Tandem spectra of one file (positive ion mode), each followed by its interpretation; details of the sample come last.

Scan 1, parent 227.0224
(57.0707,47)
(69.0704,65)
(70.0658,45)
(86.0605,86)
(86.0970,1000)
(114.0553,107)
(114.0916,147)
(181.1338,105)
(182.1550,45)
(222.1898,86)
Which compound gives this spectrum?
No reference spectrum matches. No formula scored well. Small ions: 69.0704 C5H9+. RT = 14 s

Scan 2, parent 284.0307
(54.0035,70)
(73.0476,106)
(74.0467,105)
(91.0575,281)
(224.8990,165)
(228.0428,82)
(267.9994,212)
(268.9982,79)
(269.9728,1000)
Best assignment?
Likely inorganic or metal-containing ion. This scan alone may not settle the call. RT = 15 s

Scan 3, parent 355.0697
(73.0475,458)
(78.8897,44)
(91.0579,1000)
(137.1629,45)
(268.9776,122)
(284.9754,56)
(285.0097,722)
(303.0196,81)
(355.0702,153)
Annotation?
Likely siloxane background ion. RT = 15 s

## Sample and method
Source: Bacillus subtilis
Run details: treatment: sulfadimethoxine
Study: ChemProp2-Xenobiotic Metabolism
MassIVE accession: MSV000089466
